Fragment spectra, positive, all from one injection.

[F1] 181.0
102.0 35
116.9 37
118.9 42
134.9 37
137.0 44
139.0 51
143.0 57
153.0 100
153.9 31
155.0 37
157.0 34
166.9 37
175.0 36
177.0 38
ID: Reads as inorganic or metal-containing ion. Retention time: 98 s.

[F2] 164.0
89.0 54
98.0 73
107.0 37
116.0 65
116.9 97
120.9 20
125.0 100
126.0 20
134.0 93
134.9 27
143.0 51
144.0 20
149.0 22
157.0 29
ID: Reads as inorganic or metal-containing ion. A better scan would help confirm this. Retention time: 83 s.

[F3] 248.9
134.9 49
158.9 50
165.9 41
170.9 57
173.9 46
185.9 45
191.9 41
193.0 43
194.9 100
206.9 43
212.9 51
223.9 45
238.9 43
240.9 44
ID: Reads as inorganic or metal-containing ion. Retention time: 92 s.

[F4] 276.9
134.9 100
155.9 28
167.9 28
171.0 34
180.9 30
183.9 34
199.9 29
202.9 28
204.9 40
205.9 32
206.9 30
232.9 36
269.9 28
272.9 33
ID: Reads as inorganic or metal-containing ion. Retention time: 102 s.

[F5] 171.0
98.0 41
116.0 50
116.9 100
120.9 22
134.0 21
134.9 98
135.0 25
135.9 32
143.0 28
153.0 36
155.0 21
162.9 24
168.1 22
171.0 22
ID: Reads as inorganic or metal-containing ion. Retention time: 100 s.

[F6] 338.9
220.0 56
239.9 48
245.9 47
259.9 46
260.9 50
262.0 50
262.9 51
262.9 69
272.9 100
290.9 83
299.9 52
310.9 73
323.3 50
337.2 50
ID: Reads as inorganic or metal-containing ion. Retention time: 93 s.

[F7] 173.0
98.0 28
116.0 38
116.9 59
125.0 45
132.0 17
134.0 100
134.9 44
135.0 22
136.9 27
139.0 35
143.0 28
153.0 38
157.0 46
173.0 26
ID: Reads as inorganic or metal-containing ion. Retention time: 98 s.

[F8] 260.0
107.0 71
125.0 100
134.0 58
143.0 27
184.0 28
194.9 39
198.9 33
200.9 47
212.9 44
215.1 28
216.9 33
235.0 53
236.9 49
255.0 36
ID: Reads as inorganic or metal-containing ion. Retention time: 92 s.

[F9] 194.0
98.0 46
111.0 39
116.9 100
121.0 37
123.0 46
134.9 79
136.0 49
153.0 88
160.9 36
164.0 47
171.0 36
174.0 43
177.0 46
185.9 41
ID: Reads as inorganic or metal-containing ion. Retention time: 89 s.

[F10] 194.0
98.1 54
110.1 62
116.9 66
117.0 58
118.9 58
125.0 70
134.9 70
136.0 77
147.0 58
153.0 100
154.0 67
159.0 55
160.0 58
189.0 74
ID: Reads as inorganic or metal-containing ion. Retention time: 84 s.

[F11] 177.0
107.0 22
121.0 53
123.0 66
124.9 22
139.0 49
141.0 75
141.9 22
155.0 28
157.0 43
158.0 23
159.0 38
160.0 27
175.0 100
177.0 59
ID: Reads as inorganic or metal-containing ion. Retention time: 102 s.

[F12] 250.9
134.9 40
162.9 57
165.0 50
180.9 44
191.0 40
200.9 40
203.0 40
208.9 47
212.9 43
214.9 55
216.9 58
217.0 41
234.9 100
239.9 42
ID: Reads as inorganic or metal-containing ion. Retention time: 82 s.

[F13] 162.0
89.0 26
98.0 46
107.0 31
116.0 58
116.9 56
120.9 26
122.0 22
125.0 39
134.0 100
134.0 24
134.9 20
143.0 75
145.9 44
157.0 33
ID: Reads as inorganic or metal-containing ion. Retention time: 100 s.

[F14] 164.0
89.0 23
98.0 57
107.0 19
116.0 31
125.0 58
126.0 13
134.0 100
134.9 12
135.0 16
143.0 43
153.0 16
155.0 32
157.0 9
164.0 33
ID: Reads as inorganic or metal-containing ion. Retention time: 94 s.

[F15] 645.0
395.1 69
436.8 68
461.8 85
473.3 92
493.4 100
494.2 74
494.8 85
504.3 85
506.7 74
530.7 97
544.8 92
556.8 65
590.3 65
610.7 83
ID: Reads as inorganic or metal-containing ion. Retention time: 84 s.

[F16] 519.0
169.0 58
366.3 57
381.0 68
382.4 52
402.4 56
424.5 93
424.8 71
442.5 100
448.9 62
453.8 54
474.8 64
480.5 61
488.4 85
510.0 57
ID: Reads as inorganic or metal-containing ion. Retention time: 100 s.

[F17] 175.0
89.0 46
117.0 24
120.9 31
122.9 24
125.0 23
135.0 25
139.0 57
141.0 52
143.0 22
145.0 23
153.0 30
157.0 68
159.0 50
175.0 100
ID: Reads as inorganic or metal-containing ion. Retention time: 91 s.

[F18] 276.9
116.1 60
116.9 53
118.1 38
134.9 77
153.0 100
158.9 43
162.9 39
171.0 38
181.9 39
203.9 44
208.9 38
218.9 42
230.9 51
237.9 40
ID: Reads as inorganic or metal-containing ion. Retention time: 86 s.

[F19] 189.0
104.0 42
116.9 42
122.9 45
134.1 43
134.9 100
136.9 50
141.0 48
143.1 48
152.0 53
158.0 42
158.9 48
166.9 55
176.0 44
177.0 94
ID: Reads as inorganic or metal-containing ion. Retention time: 82 s.

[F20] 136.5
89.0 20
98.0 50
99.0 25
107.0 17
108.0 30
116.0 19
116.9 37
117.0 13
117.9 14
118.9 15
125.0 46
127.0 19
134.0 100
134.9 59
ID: Reads as inorganic or metal-containing ion. Retention time: 91 s.

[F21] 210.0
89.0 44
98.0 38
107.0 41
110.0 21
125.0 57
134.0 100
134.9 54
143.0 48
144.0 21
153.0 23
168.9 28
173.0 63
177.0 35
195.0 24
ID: Reads as inorganic or metal-containing ion. Retention time: 102 s.

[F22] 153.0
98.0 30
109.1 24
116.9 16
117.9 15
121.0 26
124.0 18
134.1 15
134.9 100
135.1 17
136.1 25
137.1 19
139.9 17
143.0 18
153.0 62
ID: Reads as inorganic or metal-containing ion. A better scan would help confirm this. Retention time: 98 s.

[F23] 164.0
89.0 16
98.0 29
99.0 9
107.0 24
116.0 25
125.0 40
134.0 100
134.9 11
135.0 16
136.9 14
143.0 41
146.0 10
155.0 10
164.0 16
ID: Reads as inorganic or metal-containing ion. Retention time: 97 s.

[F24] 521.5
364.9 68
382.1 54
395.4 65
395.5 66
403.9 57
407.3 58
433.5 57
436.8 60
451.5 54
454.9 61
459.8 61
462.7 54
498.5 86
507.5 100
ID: Reads as inorganic or metal-containing ion. Retention time: 93 s.

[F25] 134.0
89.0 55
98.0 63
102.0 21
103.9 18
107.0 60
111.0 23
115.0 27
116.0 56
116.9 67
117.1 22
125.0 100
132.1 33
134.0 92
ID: Reads as inorganic or metal-containing ion. A better scan would help confirm this. Retention time: 94 s.

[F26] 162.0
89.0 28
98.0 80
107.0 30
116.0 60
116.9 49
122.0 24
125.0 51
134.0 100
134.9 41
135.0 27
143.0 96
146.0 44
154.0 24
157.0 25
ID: Reads as inorganic or metal-containing ion. Retention time: 101 s.

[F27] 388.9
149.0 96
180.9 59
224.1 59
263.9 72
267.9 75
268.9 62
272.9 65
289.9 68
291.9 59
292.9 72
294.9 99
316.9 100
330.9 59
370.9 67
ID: Reads as inorganic or metal-containing ion. Retention time: 85 s.

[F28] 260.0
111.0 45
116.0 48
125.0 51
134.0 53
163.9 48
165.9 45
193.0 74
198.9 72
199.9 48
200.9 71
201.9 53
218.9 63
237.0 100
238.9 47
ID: Reads as inorganic or metal-containing ion. Retention time: 85 s.

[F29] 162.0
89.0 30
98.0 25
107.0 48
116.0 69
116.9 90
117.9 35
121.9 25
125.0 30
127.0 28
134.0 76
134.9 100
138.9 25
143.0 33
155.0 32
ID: Reads as inorganic or metal-containing ion. Retention time: 99 s.

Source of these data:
Species: Homo sapiens
MS platform: maXis
Clinical group: cystic fibrosis
Method: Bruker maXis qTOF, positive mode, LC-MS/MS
Extract: ethyl acetate then methanol
Material: sputum
Dataset: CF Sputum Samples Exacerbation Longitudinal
Tags: cystic fibrosis, sputum
